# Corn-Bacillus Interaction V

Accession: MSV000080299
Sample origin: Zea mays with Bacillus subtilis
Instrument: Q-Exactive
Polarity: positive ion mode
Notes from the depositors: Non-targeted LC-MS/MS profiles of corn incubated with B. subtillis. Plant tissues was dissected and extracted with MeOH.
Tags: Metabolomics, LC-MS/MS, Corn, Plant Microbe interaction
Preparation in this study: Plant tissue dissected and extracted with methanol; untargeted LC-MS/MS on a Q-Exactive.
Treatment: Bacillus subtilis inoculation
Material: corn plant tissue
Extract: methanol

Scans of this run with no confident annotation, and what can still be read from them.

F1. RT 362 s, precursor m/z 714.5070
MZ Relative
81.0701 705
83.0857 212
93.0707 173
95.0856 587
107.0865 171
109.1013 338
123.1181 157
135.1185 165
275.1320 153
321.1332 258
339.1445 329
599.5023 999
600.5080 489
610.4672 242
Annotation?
Ion formula C39H73NO8P+; adduct and structure open. Likely class: Glycerophospholipids. This scan alone may not settle the call.
Peak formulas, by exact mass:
- 81.0701 = C6H9+
- 83.0857 = C6H11+
- 93.0707 = C7H9+
- 95.0856 = C7H11+
- 107.0865 = C8H11+
- 109.1013 = C8H13+
- 275.1320 = C19H17NO+•

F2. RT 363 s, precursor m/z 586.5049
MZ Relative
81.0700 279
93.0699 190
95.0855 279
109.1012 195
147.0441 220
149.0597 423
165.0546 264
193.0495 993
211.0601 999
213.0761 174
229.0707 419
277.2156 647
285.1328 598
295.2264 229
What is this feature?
Ion formula probably C34H68NO6+. The call may need more than this one scan.
Peak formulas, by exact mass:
- 81.0700 = C6H9+
- 93.0699 = C7H9+
- 95.0855 = C7H11+
- 109.1012 = C8H13+
- 147.0441 = C9H7O2+
- 149.0597 = C9H9O2+
- 165.0546 = C9H9O3+
- 213.0761 = C10H13O5+
- 277.2156 = C18H29O2+
- 295.2264 = C18H31O3+

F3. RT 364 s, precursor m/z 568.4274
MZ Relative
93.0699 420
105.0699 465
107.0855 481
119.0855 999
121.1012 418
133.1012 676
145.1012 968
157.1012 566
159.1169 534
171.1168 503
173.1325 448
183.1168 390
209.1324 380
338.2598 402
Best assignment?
Low-mass fragments fit 173.1325 C13H17+, 171.1168 C13H15+, 159.1169 C12H15+, 157.1012 C12H13+, 145.1012 C11H13+, 133.1012 C10H13+, 121.1012 C9H13+, 119.0855 C9H11+, 107.0855 C8H11+, 105.0699 C8H9+, 93.0699 C7H9+. Candidate ion formulas, none certain: C36H59NO2P+ 0.08. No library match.

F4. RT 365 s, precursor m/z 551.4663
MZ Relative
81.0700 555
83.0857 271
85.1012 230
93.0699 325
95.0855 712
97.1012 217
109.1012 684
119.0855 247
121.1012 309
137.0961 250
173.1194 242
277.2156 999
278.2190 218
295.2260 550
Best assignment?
Ion formula probably C34H63O5+.
Peak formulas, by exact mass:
- 81.0700 = C6H9+
- 83.0857 = C6H11+
- 85.1012 = C6H13+
- 93.0699 = C7H9+
- 95.0855 = C7H11+
- 97.1012 = C7H13+
- 109.1012 = C8H13+
- 119.0855 = C9H11+
- 121.1012 = C9H13+
- 137.0961 = C9H13O+
- 277.2156 = C18H29O2+
- 295.2260 = C18H31O3+

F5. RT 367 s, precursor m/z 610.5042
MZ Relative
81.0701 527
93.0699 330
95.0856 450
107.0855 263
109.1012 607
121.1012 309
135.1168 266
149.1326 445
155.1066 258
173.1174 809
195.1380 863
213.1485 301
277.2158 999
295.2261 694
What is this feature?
Ion C36H68NO6+, likely [M+NH4]+ of C36H64O6; structure open. This scan alone may not settle the call.
Peak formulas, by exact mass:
- 81.0701 = C6H9+
- 93.0699 = C7H9+
- 95.0856 = C7H11+
- 107.0855 = C8H11+
- 109.1012 = C8H13+
- 121.1012 = C9H13+
- 135.1168 = C10H15+
- 149.1326 = C11H17+
- 155.1066 = C9H15O2+
- 173.1174 = C9H17O3+
- 195.1380 = C12H19O2+
- 213.1485 = C12H21O3+
- 277.2158 = C18H29O2+
- 295.2261 = C18H31O3+

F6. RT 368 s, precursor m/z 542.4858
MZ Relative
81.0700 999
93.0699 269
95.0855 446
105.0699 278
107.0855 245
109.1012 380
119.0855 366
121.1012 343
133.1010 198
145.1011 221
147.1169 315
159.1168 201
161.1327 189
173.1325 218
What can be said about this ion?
Low-mass fragments fit 173.1325 C13H17+, 161.1327 C12H17+, 159.1168 C12H15+, 147.1169 C11H15+, 145.1011 C11H13+, 133.1010 C10H13+, 121.1012 C9H13+, 119.0855 C9H11+, 109.1012 C8H13+, 107.0855 C8H11+, 105.0699 C8H9+, 95.0855 C7H11+, 93.0699 C7H9+, 81.0700 C6H9+. Formula: undetermined. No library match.

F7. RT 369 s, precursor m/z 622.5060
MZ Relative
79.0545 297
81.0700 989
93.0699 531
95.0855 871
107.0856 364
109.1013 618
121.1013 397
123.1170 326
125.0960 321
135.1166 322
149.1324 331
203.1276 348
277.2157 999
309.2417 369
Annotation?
Ion formula probably C37H68NO6+.
Peak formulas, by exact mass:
- 79.0545 = C6H7+
- 81.0700 = C6H9+
- 93.0699 = C7H9+
- 95.0855 = C7H11+
- 107.0856 = C8H11+
- 109.1013 = C8H13+
- 121.1013 = C9H13+
- 123.1170 = C9H15+
- 125.0960 = C8H13O+
- 135.1166 = C10H15+
- 149.1324 = C11H17+
- 203.1276 = C10H19O4+
- 277.2157 = C18H29O2+
- 309.2417 = C19H33O3+

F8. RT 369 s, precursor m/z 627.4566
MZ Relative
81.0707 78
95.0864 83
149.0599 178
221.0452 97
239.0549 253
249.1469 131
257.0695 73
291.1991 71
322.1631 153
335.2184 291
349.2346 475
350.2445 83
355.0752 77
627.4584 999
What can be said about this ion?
Ion formula probably C39H63O6+. This scan alone may not settle the call.

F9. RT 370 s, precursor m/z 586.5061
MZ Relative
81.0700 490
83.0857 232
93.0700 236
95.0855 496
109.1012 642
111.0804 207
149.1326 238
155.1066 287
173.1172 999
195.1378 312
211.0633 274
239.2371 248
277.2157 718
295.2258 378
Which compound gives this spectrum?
Candidate ion formulas, none certain: C34H68NO6+ 0.51. If right, neutral C34H64O6, [M+NH4]+. Under C34H68NO6+: fragments: 295.2258 C18H31O3+, 277.2157 C18H29O2+, 239.2371 C16H31O+, 195.1378 C12H19O2+, 173.1172 C9H17O3+, 155.1066 C9H15O2+, 149.1326 C11H17+, 111.0804 C7H11O+, 109.1012 C8H13+, 95.0855 C7H11+, 93.0700 C7H9+, 83.0857 C6H11+, 81.0700 C6H9+. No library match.

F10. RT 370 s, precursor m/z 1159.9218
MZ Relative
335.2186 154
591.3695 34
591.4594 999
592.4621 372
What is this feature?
Ion formula probably C68H128NaO12+. Some main peaks are unassigned, so the spectrum may be mixed.

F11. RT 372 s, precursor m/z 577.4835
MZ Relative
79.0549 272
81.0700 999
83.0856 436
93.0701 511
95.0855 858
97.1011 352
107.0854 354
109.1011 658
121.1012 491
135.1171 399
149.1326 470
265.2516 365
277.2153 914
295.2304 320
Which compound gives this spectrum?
Ion formula probably C36H65O5+. This scan alone may not settle the call.
Peak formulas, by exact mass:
- 79.0549 = C6H7+
- 81.0700 = C6H9+
- 83.0856 = C6H11+
- 93.0701 = C7H9+
- 95.0855 = C7H11+
- 97.1011 = C7H13+
- 107.0854 = C8H11+
- 109.1011 = C8H13+
- 121.1012 = C9H13+
- 135.1171 = C10H15+
- 149.1326 = C11H17+
- 265.2516 = C18H33O+
- 277.2153 = C18H29O2+

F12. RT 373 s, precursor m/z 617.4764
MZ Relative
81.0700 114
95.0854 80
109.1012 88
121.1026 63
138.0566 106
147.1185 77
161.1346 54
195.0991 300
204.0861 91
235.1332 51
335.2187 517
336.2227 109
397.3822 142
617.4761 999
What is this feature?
Ion C36H66NaO6+, likely [M+Na]+ of C36H66O6; structure open.
Peak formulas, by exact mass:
- 81.0700 = C6H9+
- 95.0854 = C7H11+
- 109.1012 = C8H13+
- 195.0991 = C9H16NaO3+
- 235.1332 = C14H19O3+
- 335.2187 = C18H32NaO4+
- 617.4761 = precursor

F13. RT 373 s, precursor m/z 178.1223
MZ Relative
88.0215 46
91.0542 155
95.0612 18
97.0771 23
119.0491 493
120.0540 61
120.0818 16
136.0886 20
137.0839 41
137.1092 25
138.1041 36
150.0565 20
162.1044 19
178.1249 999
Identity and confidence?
Neutral losses: C3H9N to 119.0491. Candidate ion formulas, none certain: C11H16NO+ 0.71. If right, neutral C11H15NO, [M+H]+. Under C11H16NO+: assigned ions: 119.0491 C8H7O+, 91.0542 C7H7+. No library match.

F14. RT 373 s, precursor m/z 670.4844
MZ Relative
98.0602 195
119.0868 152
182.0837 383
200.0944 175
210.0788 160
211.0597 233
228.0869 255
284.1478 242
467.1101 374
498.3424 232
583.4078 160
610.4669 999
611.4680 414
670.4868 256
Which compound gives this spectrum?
Neutral losses: C2H4O2 to 610.4669. Formula: undetermined. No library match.

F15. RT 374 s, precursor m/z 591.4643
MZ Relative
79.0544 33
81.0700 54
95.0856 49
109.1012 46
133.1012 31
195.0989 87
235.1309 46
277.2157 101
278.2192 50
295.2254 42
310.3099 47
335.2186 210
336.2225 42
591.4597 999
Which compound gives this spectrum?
Low-mass fragments fit 133.1012 C10H13+, 109.1012 C8H13+, 95.0856 C7H11+, 81.0700 C6H9+, 79.0544 C6H7+. Formula: undetermined. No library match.

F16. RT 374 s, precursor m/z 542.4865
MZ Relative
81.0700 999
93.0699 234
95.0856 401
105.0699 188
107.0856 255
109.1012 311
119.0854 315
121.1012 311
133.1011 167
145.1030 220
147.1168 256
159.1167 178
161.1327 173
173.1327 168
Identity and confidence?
Low-mass fragments fit 173.1327 C13H17+, 161.1327 C12H17+, 159.1167 C12H15+, 147.1168 C11H15+, 133.1011 C10H13+, 121.1012 C9H13+, 119.0854 C9H11+, 109.1012 C8H13+, 107.0856 C8H11+, 105.0699 C8H9+, 95.0856 C7H11+, 93.0699 C7H9+, 81.0700 C6H9+. Formula: undetermined. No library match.

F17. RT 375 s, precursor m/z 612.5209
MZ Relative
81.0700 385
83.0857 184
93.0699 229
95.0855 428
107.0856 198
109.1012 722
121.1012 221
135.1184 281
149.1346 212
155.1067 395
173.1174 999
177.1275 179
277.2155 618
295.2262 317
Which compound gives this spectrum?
Ion formula probably C36H70NO6+.
Peak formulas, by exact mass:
- 81.0700 = C6H9+
- 83.0857 = C6H11+
- 93.0699 = C7H9+
- 95.0855 = C7H11+
- 107.0856 = C8H11+
- 109.1012 = C8H13+
- 121.1012 = C9H13+
- 155.1067 = C9H15O2+
- 173.1174 = C9H17O3+
- 177.1275 = C12H17O+
- 277.2155 = C18H29O2+
- 295.2262 = C18H31O3+

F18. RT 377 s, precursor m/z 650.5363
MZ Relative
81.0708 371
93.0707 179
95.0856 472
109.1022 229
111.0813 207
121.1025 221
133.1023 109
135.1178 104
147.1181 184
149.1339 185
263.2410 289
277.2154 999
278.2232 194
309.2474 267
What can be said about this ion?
Ion formula probably C39H72NO6+.
Peak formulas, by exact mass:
- 81.0708 = C6H9+
- 93.0707 = C7H9+
- 95.0856 = C7H11+
- 109.1022 = C8H13+
- 111.0813 = C7H11O+
- 133.1023 = C10H13+
- 135.1178 = C10H15+
- 277.2154 = C18H29O2+
- 278.2232 = C18H30O2+•
- 309.2474 = C22H31N+•

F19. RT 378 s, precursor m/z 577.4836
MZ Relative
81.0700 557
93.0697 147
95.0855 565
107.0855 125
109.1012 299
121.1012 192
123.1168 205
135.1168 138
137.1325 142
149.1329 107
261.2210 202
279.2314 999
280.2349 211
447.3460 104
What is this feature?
Ion formula probably C36H65O5+.
Peak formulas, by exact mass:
- 81.0700 = C6H9+
- 93.0697 = C7H9+
- 95.0855 = C7H11+
- 107.0855 = C8H11+
- 109.1012 = C8H13+
- 121.1012 = C9H13+
- 123.1168 = C9H15+
- 135.1168 = C10H15+
- 137.1325 = C10H17+
- 149.1329 = C11H17+
- 261.2210 = C18H29O+
- 279.2314 = C18H31O2+
- 447.3460 = C28H47O4+

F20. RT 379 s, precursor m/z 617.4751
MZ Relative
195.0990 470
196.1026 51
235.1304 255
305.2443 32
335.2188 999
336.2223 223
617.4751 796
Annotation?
Ion formula probably C36H66NaO6+. Another ion of the same compound would help confirm this.
Peak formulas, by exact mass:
- 195.0990 = C9H16NaO3+
- 235.1304 = C12H20NaO3+
- 335.2188 = C18H32NaO4+
- 617.4751 = precursor

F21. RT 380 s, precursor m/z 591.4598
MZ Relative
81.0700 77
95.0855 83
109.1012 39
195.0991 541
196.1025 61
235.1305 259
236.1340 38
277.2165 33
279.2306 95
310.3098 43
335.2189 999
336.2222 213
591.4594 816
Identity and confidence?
Ion formula probably C34H64NaO6+.
Peak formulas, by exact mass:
- 81.0700 = C6H9+
- 95.0855 = C7H11+
- 195.0991 = C9H16NaO3+
- 235.1305 = C12H20NaO3+
- 335.2189 = C18H32NaO4+
- 591.4594 = precursor

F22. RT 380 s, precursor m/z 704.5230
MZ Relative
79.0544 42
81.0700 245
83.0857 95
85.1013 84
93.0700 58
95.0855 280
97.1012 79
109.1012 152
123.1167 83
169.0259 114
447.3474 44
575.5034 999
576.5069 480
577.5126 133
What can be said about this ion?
Ion C38H75NO8P+, likely [M+NH4]+ of C38H71O8P; structure open. Likely class: Glycerophospholipids.
Chance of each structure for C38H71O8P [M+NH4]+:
- CCCCCC=CCC=CCCCCCCCC(=O)OC(COC(=O)CCCCCCCCCCCCCCC)COP(=O)(O)OC (0.30)
- CCCCC=CCC=CCCCCCCCC(=O)OC(COC(=O)CCCCCCCCCCCCCCCC)COP(=O)(O)OC (0.04)
- none of these (0.66)
Peak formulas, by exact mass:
- 79.0544 = C6H7+
- 81.0700 = C6H9+
- 83.0857 = C6H11+
- 85.1013 = C6H13+
- 93.0700 = C7H9+
- 95.0855 = C7H11+
- 97.1012 = C7H13+
- 109.1012 = C8H13+
- 123.1167 = C9H15+
- 169.0259 = C4H10O5P+
- 575.5034 = C37H67O4+

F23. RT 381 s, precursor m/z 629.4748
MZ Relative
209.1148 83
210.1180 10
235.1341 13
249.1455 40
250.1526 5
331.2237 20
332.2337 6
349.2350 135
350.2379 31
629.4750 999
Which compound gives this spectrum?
Ion formula probably C37H66NaO6+.
Peak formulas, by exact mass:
- 209.1148 = C10H18NaO3+
- 235.1341 = C14H19O3+
- 249.1455 = C13H22NaO3+
- 331.2237 = C19H32NaO3+
- 629.4750 = precursor

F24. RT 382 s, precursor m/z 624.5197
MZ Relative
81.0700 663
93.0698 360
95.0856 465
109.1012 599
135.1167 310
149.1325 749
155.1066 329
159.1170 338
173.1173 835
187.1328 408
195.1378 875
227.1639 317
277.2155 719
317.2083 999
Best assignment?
Ion C37H70NO6+, likely [M+NH4]+ of C37H66O6; structure open.
Peak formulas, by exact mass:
- 81.0700 = C6H9+
- 93.0698 = C7H9+
- 95.0856 = C7H11+
- 109.1012 = C8H13+
- 135.1167 = C10H15+
- 149.1325 = C11H17+
- 155.1066 = C9H15O2+
- 159.1170 = C12H15+
- 173.1173 = C9H17O3+
- 187.1328 = C10H19O3+
- 195.1378 = C12H19O2+
- 227.1639 = C13H23O3+
- 277.2155 = C18H29O2+

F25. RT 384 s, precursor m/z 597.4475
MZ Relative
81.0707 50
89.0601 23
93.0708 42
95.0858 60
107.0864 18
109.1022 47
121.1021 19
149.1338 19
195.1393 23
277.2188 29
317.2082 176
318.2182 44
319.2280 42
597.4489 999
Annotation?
Ion formula probably C36H62NaO5+.
Chance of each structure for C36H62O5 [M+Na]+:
- CCCCCC=CCC=CCCCCCCCC(=O)OOOC(=O)CCCCCCCC=CCC=CCCCCC (0.27)
- none of these (0.73)
Peak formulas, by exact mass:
- 81.0707 = C6H9+
- 93.0708 = C7H9+
- 95.0858 = C7H11+
- 107.0864 = C8H11+
- 109.1022 = C8H13+
- 121.1021 = C9H13+
- 195.1393 = C12H19O2+
- 317.2082 = C18H30NaO3+
- 319.2280 = C20H31O3+
- 597.4489 = precursor

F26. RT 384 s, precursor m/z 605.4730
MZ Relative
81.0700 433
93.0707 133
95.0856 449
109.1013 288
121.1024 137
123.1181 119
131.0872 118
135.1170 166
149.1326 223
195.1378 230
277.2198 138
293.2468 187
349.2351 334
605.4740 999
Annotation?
Ion C35H66NaO6+, likely [M+Na]+ of C35H66O6; structure open. This scan alone may not settle the call.
Peak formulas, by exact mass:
- 81.0700 = C6H9+
- 93.0707 = C7H9+
- 95.0856 = C7H11+
- 109.1013 = C8H13+
- 121.1024 = C9H13+
- 135.1170 = C10H15+
- 149.1326 = C11H17+
- 195.1378 = C12H19O2+
- 349.2351 = C19H34NaO4+
- 605.4740 = precursor

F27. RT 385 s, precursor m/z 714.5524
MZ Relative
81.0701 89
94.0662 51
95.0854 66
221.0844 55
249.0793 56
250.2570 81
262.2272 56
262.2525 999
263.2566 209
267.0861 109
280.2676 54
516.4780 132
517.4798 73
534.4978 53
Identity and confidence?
A weak lead: HexCer 34:2;O3, C40H75NO9, [M+H]+. This scan alone may not settle the call.
Peak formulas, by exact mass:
- 81.0701 = C6H9+
- 94.0662 = C6H8N+
- 95.0854 = C7H11+
- 262.2525 = C18H32N+
- 267.0861 = C13H15O6+
- 516.4780 = C34H62NO2+

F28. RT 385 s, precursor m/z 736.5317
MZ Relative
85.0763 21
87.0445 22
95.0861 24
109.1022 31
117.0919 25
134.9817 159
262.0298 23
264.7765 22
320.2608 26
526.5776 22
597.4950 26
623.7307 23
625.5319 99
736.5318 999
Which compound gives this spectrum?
Ion formula probably C40H75NNaO9+. This scan alone may not settle the call.

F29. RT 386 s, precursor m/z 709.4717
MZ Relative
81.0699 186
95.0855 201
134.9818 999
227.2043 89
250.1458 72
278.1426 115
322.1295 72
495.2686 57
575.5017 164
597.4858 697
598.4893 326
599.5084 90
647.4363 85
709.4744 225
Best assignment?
Ion C38H71NaO8P+, likely [M+Na]+ of C38H71O8P; structure open. Likely class: Glycerophospholipids.
Chance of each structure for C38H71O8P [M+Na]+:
- CCCCCC=CCC=CCCCCCCCC(=O)OC(COC(=O)CCCCCCCCCCCCCCC)COP(=O)(O)OC (0.30)
- CCCC=CCC=CCCCCCCCC(=O)OC(COC(=O)CCCCCCCCCCCCCCCCC)COP(=O)(O)OC (0.07)
- none of these (0.63)
Peak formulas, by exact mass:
- 81.0699 = C6H9+
- 95.0855 = C7H11+
- 134.9818 = CH5NaO4P+
- 647.4363 = C36H65NaO6P+ loss of C2H6O2
- 709.4744 = precursor
